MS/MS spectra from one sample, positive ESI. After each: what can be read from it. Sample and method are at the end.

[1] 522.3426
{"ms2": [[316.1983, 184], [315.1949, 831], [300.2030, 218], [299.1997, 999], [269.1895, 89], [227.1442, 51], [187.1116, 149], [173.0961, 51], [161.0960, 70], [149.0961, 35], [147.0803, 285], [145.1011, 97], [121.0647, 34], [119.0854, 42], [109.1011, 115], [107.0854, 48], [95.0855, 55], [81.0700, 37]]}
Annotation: Small ions: 145.1011 C11H13+, 109.1011 C8H13+, 95.0855 C7H11+. RT 5.1 min.

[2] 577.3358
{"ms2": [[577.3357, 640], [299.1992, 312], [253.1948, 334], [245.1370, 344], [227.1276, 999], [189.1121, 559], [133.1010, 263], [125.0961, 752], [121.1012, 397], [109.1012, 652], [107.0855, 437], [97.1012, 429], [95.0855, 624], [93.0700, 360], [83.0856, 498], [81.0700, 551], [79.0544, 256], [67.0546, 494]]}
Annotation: Small ions: 109.1012 C8H13+, 107.0855 C8H11+, 97.1012 C7H13+, 95.0855 C7H11+, 93.0700 C7H9+, 83.0856 C6H11+, 81.0700 C6H9+, 79.0544 C6H7+, 67.0546 C5H7+. Candidate ion formulas, none certain: C32H49O9+ 0.22. RT 5.0 min.

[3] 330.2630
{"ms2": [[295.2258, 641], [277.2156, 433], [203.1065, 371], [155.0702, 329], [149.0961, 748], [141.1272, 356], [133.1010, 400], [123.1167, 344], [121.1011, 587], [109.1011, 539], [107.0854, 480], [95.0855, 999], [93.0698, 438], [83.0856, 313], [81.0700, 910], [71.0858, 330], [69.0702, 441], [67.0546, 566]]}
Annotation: Tentatively CCCCCC1OC1CC1OC1CCCCCCCC(=O)O or a related isomer (C18H32O4, [M+NH4]+). RT 5.1 min.
Annotated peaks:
- 67.0546: C5H7+
- 69.0702: C5H9+
- 71.0858: C5H11+
- 81.0700: C6H9+
- 83.0856: C6H11+
- 93.0698: C7H9+
- 95.0855: C7H11+
- 107.0854: C8H11+
- 109.1011: C8H13+
- 123.1167: C9H15+
- 141.1272: C9H17O+
- 149.0961: C10H13O+
- 155.0702: C8H11O3+
- 277.2156: C18H29O2+
- 295.2258: C18H31O3+
Candidates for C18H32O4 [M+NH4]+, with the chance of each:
- 0.41 CCCCCC1OC1CC1OC1CCCCCCCC(=O)O
- 0.59 none of these

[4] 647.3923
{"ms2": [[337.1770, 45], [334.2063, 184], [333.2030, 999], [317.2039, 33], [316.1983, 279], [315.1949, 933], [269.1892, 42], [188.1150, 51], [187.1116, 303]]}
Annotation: Tentative composition C40H55O7+. Another ion of the same compound would help confirm this. RT 5.1 min.

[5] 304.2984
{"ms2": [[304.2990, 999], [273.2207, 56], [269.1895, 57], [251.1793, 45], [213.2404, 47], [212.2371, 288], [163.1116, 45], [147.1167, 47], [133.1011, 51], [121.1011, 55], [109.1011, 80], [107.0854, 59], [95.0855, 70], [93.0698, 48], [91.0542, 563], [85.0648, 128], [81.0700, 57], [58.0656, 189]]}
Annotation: Ion formula C21H38N+; adduct and structure open. This scan alone may not settle the call. RT 5.2 min.
Annotated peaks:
- 58.0656: C3H8N+
- 81.0700: C6H9+
- 91.0542: C7H7+
- 93.0698: C7H9+
- 95.0855: C7H11+
- 107.0854: C8H11+
- 109.1011: C8H13+
- 147.1167: C11H15+
- 212.2371: C14H30N+
- 304.2990: precursor

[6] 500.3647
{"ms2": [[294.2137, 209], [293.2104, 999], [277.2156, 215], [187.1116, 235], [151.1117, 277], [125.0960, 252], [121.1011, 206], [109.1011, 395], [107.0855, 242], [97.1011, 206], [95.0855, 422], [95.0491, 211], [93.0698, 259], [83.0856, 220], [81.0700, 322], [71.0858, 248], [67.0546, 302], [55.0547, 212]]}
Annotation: Small ions: 109.1011 C8H13+, 107.0855 C8H11+, 97.1011 C7H13+, 95.0855 C7H11+, 93.0698 C7H9+, 83.0856 C6H11+, 81.0700 C6H9+, 71.0858 C5H11+, 67.0546 C5H7+, 55.0547 C4H7+. RT 5.2 min.

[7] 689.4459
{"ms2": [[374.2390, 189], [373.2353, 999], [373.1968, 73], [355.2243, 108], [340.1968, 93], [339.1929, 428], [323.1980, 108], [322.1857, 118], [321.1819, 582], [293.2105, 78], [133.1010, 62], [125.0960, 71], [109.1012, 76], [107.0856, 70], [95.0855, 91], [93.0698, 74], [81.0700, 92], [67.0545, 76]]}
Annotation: Small ions: 109.1012 C8H13+, 107.0856 C8H11+, 95.0855 C7H11+, 93.0698 C7H9+, 81.0700 C6H9+, 67.0545 C5H7+. RT 5.1 min.

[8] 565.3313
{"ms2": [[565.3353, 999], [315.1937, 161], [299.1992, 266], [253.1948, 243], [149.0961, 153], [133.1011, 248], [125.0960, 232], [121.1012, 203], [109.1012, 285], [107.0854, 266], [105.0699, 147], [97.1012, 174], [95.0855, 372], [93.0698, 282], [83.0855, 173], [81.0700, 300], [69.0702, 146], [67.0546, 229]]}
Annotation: Small ions: 109.1012 C8H13+, 107.0854 C8H11+, 105.0699 C8H9+, 97.1012 C7H13+, 95.0855 C7H11+, 93.0698 C7H9+, 83.0855 C6H11+, 81.0700 C6H9+, 69.0702 C5H9+, 67.0546 C5H7+. Candidate ion formulas, none certain: C38H45O4+ 0.14. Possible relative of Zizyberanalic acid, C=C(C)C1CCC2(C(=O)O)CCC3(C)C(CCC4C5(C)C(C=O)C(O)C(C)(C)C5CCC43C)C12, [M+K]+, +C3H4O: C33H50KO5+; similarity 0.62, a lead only. RT 5.1 min.

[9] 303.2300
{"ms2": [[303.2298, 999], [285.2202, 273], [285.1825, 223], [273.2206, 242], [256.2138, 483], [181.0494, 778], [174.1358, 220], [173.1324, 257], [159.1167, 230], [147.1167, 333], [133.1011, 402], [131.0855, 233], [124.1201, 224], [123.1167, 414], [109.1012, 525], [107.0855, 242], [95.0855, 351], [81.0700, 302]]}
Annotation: Ion formula C20H31O2+; adduct and structure open. RT 5.1 min.
Annotated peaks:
- 81.0700: C6H9+
- 95.0855: C7H11+
- 107.0855: C8H11+
- 109.1012: C8H13+
- 123.1167: C9H15+
- 131.0855: C10H11+
- 147.1167: C11H15+
- 159.1167: C12H15+
- 173.1324: C13H17+
- 273.2206: C19H29O+
- 285.2202: C20H29O+
- 303.2298: precursor

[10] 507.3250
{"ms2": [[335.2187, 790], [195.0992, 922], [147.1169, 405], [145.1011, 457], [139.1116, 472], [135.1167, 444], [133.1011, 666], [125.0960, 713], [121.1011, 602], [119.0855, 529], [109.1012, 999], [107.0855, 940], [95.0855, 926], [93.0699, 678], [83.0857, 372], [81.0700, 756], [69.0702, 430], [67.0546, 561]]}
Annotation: Small ions: 147.1169 C11H15+, 145.1011 C11H13+, 135.1167 C10H15+, 119.0855 C9H11+, 109.1012 C8H13+, 107.0855 C8H11+, 95.0855 C7H11+, 93.0699 C7H9+, 83.0857 C6H11+, 81.0700 C6H9+, 69.0702 C5H9+, 67.0546 C5H7+. Candidate ion formulas, none certain: C24H47N2O9+ 0.09. RT 5.2 min.

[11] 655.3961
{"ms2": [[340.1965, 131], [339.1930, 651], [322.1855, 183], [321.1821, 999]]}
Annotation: Tentative composition C40H56NaO6+. RT 5.0 min.
Annotated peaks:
- 321.1821: C20H26NaO2+

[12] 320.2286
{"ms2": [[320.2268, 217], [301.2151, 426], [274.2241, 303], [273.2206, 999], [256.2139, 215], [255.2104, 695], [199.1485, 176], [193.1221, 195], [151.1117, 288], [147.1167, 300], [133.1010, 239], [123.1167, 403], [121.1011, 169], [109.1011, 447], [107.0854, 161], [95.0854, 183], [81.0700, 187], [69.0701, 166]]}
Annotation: Small ions: 123.1167 C9H15+, 109.1011 C8H13+, 107.0854 C8H11+, 95.0854 C7H11+, 81.0700 C6H9+, 69.0701 C5H9+. RT 5.0 min.

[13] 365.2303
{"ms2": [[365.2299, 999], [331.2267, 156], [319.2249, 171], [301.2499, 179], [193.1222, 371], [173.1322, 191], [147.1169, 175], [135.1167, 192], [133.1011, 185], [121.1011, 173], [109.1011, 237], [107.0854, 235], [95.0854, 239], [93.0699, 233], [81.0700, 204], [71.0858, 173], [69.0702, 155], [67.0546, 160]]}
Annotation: Tentative composition C21H33O5+. This scan alone may not settle the call. RT 5.1 min.
Annotated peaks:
- 67.0546: C5H7+
- 69.0702: C5H9+
- 71.0858: C5H11+
- 81.0700: C6H9+
- 93.0699: C7H9+
- 95.0854: C7H11+
- 107.0854: C8H11+
- 109.1011: C8H13+
- 135.1167: C10H15+
- 147.1169: C11H15+
- 173.1322: C13H17+
- 193.1222: C12H17O2+
- 319.2249: C20H31O3+
- 365.2299: precursor

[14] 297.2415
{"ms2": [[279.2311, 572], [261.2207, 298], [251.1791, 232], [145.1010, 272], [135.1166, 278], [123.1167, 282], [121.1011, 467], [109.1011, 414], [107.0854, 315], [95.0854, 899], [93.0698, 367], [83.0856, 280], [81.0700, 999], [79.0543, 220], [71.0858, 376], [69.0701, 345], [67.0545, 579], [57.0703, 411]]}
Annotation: Tentatively the lipid FA 18:1;O2 (C18H34O4, [M+H-H2O]+). RT 5.1 min.
Annotated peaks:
- 57.0703: C4H9+
- 67.0545: C5H7+
- 69.0701: C5H9+
- 71.0858: C5H11+
- 79.0543: C6H7+
- 81.0700: C6H9+
- 83.0856: C6H11+
- 93.0698: C7H9+
- 95.0854: C7H11+
- 107.0854: C8H11+
- 109.1011: C8H13+
- 123.1167: C9H15+
- 135.1166: C10H15+
- 145.1010: C11H13+
- 261.2207: C18H29O+
- 279.2311: C18H31O2+

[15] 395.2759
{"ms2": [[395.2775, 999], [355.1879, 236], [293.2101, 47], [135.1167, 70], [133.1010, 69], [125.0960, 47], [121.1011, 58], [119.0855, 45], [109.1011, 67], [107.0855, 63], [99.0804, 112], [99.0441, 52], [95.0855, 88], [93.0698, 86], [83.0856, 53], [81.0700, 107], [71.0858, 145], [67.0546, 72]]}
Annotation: Tentative composition C23H39O5+. RT 5.1 min.
Annotated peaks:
- 67.0546: C5H7+
- 71.0858: C5H11+
- 81.0700: C6H9+
- 83.0856: C6H11+
- 93.0698: C7H9+
- 95.0855: C7H11+
- 99.0441: C5H7O2+
- 99.0804: C6H11O+
- 107.0855: C8H11+
- 109.1011: C8H13+
- 119.0855: C9H11+
- 125.0960: C8H13O+
- 135.1167: C10H15+
- 293.2101: C18H29O3+
- 395.2775: precursor

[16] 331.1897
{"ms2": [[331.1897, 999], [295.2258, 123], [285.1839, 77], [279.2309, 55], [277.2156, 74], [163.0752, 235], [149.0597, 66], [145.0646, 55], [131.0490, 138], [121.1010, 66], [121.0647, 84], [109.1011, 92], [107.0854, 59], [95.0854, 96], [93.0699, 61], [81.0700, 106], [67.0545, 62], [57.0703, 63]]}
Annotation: Likely formula C20H26O4 ([M+H]+, ion C20H27O4+). RT 5.0 min.
Annotated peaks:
- 57.0703: C4H9+
- 67.0545: C5H7+
- 81.0700: C6H9+
- 93.0699: C7H9+
- 95.0854: C7H11+
- 107.0854: C8H11+
- 109.1011: C8H13+
- 121.0647: C8H9O+
- 131.0490: C9H7O+
- 145.0646: C10H9O+
- 149.0597: C9H9O2+
- 163.0752: C10H11O2+
- 285.1839: C19H25O2+
- 331.1897: precursor
Candidates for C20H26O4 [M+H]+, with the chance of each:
- 0.07 CC1(C(=O)O)CCCC2(C)C1CCC1(C)c3cocc3C(=O)CC12
- 0.07 15-Hydroxy-7-oxodehydroabietic acid, CC(C)(O)c1ccc2c(c1)C(=O)CC1C(C)(C(=O)O)CCCC21C
- 0.86 none of these

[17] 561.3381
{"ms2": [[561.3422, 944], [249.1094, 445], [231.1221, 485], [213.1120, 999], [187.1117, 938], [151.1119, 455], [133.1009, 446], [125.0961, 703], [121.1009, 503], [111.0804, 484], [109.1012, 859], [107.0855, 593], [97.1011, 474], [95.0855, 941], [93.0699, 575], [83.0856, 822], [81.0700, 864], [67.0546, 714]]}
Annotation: Small ions: 109.1012 C8H13+, 107.0855 C8H11+, 97.1011 C7H13+, 95.0855 C7H11+, 93.0699 C7H9+, 83.0856 C6H11+, 81.0700 C6H9+, 67.0546 C5H7+. Candidate ion formulas, none certain: C32H49O8+ 0.10; C27H49N2O10+ 0.08. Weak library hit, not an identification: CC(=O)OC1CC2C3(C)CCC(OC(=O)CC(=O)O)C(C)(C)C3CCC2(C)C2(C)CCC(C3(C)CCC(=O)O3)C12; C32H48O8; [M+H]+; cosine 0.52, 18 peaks. RT 5.1 min.

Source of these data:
Source: Mus musculus
Acquired on: Q Exactive
Preparation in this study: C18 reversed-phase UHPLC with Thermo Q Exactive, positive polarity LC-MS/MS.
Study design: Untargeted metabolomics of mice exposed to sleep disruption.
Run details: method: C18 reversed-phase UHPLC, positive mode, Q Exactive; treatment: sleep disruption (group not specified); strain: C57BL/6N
Project: ONR MouseStudy
